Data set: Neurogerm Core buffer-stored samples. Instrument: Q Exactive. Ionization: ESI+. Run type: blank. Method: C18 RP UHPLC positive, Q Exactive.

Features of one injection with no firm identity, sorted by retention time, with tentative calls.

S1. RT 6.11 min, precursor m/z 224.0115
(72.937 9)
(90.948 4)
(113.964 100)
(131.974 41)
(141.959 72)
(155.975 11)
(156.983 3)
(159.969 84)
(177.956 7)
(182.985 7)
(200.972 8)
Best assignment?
Reads as inorganic or metal-containing ion.

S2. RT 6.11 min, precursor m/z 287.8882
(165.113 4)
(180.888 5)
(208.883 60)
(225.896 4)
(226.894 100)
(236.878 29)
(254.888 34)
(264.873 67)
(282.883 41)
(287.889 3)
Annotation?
Reads as inorganic or metal-containing ion.

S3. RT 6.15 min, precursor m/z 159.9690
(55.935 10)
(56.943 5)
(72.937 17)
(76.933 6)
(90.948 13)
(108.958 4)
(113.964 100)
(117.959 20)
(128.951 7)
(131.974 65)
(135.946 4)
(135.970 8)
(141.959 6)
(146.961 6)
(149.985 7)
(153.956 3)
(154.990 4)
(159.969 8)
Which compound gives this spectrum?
Reads as inorganic or metal-containing ion.

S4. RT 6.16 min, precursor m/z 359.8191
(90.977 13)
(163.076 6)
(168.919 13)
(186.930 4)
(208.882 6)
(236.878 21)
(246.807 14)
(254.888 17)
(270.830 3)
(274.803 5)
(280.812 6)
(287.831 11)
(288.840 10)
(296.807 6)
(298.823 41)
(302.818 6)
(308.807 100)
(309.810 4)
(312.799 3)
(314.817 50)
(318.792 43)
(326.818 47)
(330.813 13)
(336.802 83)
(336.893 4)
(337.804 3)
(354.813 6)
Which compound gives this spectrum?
Reads as inorganic or metal-containing ion.

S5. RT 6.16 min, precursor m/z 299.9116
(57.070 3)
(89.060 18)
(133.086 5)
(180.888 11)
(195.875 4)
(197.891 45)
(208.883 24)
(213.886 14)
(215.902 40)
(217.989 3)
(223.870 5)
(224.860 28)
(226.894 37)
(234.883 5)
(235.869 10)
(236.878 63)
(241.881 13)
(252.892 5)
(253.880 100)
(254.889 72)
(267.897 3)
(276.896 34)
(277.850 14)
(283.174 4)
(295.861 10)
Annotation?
Reads as inorganic or metal-containing ion.

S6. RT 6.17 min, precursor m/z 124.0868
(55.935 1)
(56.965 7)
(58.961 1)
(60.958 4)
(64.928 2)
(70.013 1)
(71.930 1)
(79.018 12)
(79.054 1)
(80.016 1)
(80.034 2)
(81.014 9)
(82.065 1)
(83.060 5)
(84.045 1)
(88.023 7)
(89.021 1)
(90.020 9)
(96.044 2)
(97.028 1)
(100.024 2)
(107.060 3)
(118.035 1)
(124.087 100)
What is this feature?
Best ion formula, uncertain: C6H10N3+.

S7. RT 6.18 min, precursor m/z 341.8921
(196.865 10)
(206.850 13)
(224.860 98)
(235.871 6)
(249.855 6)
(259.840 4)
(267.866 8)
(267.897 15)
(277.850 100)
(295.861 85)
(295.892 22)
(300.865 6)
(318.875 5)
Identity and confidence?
Reads as inorganic or metal-containing ion.

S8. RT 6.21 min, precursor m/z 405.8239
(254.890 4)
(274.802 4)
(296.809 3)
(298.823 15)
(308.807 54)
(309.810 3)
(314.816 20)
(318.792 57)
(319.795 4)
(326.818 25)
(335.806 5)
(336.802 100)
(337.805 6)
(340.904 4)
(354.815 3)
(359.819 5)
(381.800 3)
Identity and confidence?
Reads as inorganic or metal-containing ion.

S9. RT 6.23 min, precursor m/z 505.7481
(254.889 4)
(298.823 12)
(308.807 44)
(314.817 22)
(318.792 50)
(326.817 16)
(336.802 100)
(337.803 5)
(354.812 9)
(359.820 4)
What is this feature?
Reads as inorganic or metal-containing ion.

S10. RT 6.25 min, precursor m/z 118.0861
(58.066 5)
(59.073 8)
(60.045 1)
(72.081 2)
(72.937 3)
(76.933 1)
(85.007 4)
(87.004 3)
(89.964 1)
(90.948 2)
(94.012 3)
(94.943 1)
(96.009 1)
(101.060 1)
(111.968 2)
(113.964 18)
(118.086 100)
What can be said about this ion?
Best ion formula, uncertain: C5H12NO2+.

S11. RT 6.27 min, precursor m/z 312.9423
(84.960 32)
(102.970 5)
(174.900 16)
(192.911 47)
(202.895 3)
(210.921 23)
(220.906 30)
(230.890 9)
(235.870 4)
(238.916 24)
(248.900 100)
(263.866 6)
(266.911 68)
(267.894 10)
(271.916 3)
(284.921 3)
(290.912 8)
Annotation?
Reads as inorganic or metal-containing ion.

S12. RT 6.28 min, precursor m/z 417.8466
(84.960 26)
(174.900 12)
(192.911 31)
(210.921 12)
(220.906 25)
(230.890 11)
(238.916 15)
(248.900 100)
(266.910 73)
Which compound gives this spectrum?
Reads as inorganic or metal-containing ion.

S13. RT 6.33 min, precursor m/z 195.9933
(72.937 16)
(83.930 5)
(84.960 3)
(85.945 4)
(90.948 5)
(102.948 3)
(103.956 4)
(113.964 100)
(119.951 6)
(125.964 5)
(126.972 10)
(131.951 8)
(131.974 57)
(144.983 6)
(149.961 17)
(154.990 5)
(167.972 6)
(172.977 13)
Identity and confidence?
Reads as inorganic or metal-containing ion.

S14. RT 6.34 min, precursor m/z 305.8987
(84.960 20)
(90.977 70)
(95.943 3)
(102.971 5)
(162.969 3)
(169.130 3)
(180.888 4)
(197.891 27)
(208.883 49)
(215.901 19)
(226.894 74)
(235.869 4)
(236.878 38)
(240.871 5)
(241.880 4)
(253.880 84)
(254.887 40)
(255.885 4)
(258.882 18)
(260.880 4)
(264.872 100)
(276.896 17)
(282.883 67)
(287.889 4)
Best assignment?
Reads as inorganic or metal-containing ion.

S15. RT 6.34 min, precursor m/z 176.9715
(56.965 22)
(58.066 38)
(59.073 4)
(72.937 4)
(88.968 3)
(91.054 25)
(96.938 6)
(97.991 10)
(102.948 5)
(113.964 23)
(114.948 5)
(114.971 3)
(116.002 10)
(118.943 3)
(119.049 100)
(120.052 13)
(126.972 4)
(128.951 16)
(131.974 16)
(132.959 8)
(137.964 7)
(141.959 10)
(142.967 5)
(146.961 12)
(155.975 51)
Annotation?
Mass differences fit CH2O to 146.961.

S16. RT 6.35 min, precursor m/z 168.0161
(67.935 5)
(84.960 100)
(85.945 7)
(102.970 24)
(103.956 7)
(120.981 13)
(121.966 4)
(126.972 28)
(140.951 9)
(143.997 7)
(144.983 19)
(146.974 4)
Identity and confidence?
Reads as inorganic or metal-containing ion.
